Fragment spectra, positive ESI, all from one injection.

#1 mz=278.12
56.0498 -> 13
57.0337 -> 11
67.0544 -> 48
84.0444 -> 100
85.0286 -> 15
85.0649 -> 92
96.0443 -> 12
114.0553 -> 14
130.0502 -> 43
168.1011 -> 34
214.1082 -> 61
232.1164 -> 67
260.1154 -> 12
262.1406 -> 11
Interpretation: Fragments with one fitting formula: 114.0553 C5H8NO2+, 96.0443 C5H6NO+, 85.0649 C5H9O+, 85.0286 C4H5O2+, 84.0444 C4H6NO+, 67.0544 C5H7+, 57.0337 C3H5O+, 56.0498 C3H6N+. Formula: undetermined. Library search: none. RT 706 s.

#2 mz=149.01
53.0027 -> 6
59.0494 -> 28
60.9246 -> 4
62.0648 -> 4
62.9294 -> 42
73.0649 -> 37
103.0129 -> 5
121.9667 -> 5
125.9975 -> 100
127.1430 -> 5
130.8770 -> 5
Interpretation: Formula: undetermined. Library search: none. RT 702 s.

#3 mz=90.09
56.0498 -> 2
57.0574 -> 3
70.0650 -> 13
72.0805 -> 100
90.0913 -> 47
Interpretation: Fragments with one fitting formula: 72.0805 C4H10N+. Formula: undetermined. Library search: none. RT 704 s.

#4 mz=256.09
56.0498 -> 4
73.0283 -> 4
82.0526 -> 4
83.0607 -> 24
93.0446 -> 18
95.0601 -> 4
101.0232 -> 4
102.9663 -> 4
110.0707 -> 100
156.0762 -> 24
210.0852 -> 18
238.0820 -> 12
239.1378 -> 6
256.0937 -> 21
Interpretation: Fragments with one fitting formula: 93.0446 C5H5N2+, 83.0607 C4H7N2+. Formula: undetermined. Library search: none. RT 703 s.

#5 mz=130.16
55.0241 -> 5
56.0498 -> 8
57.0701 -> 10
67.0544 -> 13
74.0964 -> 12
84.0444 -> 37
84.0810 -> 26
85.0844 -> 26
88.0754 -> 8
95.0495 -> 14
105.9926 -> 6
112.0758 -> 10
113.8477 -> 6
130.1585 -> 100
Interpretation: Fragments with one fitting formula: 74.0964 C4H12N+, 57.0701 C4H9+. Formula: undetermined. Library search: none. RT 706 s.

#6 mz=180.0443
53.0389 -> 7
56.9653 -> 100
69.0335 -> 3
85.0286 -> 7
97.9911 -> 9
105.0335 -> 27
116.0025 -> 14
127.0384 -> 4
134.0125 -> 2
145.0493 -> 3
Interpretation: Reads as calcium adduct ion (CaC6H10N3O+). RT 705 s.

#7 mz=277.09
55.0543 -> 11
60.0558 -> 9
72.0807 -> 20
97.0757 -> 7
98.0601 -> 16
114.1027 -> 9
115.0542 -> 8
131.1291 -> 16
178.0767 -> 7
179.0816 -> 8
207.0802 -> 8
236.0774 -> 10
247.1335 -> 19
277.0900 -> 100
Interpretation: Fragments with one fitting formula: 115.0542 C9H7+, 114.1027 C5H12N3+, 98.0601 C5H8NO+, 97.0757 C5H9N2+, 72.0807 C4H10N+, 55.0543 C4H7+. Formula: undetermined. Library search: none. RT 702 s.

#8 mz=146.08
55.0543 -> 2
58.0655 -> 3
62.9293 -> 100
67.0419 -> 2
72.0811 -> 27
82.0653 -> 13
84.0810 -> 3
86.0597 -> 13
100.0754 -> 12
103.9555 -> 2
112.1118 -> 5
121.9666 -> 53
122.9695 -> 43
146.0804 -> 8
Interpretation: Fragments with one fitting formula: 100.0754 C5H10NO+, 86.0597 C4H8NO+, 82.0653 C5H8N+, 72.0811 C4H10N+. Formula: undetermined. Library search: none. RT 703 s.

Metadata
Species: Homo sapiens
Acquired on: Q Exactive
Preparation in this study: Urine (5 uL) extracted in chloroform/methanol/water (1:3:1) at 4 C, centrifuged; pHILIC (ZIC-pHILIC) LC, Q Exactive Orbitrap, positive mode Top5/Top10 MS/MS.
Sample metadata: material: urine; clinical group: resistant hypertension patients; method: pHILIC, Q Exactive, positive mode MS/MS; extract: chloroform/methanol/water (1:3:1); smoking: ExSmoker
Study: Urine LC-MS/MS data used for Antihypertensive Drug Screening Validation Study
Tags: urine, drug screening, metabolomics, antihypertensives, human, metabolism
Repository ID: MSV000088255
